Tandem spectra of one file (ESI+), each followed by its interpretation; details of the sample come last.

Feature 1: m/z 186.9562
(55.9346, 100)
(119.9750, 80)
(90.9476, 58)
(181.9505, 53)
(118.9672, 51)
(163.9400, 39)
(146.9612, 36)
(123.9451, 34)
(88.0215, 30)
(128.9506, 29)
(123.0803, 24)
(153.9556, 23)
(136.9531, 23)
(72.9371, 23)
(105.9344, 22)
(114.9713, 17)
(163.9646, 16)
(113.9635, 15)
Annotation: Reads as inorganic or metal-containing ion. Confidence 0.80. Retention time: 1.9 min.

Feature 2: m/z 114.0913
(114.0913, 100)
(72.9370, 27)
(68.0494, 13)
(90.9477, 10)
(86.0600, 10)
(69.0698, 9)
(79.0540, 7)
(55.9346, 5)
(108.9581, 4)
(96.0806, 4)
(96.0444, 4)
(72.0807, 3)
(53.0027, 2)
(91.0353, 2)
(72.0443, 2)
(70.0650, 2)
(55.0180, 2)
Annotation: Ion C6H12NO+, likely [M+H]+ of C6H11NO; structure open. Retention time: 1.9 min.

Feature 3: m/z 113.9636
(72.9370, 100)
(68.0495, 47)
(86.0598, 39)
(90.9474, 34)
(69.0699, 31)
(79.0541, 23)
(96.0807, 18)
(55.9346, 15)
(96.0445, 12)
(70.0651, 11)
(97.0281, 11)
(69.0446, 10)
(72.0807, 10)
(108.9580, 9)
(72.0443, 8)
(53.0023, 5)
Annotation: Likely iron adduct ion: FeC2H4NO+. Confidence 0.97. Retention time: 1.9 min.

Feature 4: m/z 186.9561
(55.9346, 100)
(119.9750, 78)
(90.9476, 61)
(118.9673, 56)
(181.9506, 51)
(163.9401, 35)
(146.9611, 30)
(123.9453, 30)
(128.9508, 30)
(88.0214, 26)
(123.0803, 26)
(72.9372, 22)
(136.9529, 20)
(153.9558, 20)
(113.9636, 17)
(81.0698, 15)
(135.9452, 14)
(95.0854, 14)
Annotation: Reads as inorganic or metal-containing ion. Confidence 0.80. Retention time: 1.9 min.

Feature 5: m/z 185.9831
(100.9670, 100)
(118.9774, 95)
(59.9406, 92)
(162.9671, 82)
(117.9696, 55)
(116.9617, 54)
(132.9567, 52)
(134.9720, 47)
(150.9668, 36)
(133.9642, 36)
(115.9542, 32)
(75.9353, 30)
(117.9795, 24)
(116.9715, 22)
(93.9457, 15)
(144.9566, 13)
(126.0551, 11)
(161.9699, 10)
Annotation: Reads as inorganic or metal-containing ion. Confidence 0.80. Retention time: 1.9 min.

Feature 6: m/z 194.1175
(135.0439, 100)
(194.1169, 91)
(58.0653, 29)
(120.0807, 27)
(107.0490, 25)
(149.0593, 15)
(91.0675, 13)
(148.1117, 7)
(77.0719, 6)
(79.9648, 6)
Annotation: Tentatively (4-carboxyphenyl)methyl-trimethylazanium, C[N+](C)(C)Cc1ccc(C(=O)O)cc1 (C11H16NO2, [M]+). Confidence 0.54. Retention time: 1.9 min.
Fragment ions: 58.0653 C3H8N+ | 107.0490 C7H7O+ | 120.0807 C8H10N+ | 135.0439 C8H7O2+ | 148.1117 C10H14N+ | 149.0593 C9H9O2+ | 194.1169 C11H16NO2+ (precursor)
Structure candidates for C11H16NO2 [M]+, most likely first: (4-carboxyphenyl)methyl-trimethylazanium, C[N+](C)(C)Cc1ccc(C(=O)O)cc1 54% | (3-carboxyphenyl)methyl-trimethylazanium, C[N+](C)(C)Cc1cccc(C(=O)O)c1 6% | not listed 40%

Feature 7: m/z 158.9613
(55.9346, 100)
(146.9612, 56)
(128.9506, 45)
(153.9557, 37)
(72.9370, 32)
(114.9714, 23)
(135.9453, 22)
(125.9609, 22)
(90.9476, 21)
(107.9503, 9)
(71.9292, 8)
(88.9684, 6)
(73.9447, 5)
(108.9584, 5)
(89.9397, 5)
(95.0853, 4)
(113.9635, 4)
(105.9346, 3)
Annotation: Reads as inorganic or metal-containing ion. Confidence 0.80. Retention time: 1.9 min.

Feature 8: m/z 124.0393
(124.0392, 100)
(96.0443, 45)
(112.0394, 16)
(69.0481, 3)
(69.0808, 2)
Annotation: Tentative composition C6H6NO2+. Confidence 0.68. Retention time: 1.9 min.
Fragment ions: 96.0443 C5H6NO+ | 124.0392 C6H6NO2+ (precursor)

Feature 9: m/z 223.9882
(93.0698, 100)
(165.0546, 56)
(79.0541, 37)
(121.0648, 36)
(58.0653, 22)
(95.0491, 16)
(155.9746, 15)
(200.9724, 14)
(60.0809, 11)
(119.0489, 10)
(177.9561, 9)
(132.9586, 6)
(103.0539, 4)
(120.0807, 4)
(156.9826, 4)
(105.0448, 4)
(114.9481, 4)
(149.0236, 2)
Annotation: Formula: undetermined. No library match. Retention time: 1.9 min.

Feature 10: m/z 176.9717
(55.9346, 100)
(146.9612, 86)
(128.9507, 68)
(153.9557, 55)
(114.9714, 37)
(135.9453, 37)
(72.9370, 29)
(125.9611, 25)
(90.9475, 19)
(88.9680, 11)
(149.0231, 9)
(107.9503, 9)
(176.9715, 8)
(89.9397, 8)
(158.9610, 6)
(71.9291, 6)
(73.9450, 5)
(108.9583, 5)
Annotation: Reads as inorganic or metal-containing ion. Confidence 0.80. Retention time: 1.9 min.

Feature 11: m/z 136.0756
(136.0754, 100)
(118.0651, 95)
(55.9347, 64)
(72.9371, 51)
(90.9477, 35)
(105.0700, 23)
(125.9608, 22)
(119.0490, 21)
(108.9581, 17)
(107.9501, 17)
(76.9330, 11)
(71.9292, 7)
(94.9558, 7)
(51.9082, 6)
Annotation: The ion is C8H10NO+. Retention time: 1.9 min.

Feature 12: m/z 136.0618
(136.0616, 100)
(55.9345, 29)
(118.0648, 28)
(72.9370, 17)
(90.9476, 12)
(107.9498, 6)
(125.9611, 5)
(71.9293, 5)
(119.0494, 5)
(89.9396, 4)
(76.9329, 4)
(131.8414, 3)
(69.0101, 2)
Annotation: Tentative composition C5H6N5+. Retention time: 1.9 min.

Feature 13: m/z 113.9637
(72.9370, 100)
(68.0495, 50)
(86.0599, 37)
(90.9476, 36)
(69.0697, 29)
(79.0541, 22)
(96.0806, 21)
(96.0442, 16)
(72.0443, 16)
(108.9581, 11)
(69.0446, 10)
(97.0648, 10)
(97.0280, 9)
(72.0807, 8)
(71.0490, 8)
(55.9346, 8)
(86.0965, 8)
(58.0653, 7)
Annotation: Likely iron adduct ion: FeC2H4NO+. Confidence 0.97. Retention time: 1.9 min.

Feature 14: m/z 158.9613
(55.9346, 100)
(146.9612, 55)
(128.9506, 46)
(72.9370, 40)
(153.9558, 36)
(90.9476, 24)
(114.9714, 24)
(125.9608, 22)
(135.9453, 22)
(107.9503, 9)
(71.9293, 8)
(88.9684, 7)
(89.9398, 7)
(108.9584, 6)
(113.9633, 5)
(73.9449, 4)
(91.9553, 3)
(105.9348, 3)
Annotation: Reads as inorganic or metal-containing ion. Confidence 0.80. Retention time: 1.9 min.

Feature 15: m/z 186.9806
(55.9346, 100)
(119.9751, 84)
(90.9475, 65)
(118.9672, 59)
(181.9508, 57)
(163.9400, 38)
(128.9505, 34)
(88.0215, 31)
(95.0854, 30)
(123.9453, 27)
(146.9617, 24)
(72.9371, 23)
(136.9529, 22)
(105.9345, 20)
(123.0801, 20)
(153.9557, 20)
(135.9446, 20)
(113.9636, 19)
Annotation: Reads as inorganic or metal-containing ion. Confidence 0.80. Retention time: 1.9 min.

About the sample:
Source: Mus musculus
MS platform: Q Exactive
This injection: material: gallbladder; extract: 70% methanol; genotype: Baat knockout
Data set: BAAT knockout mouse metabolome
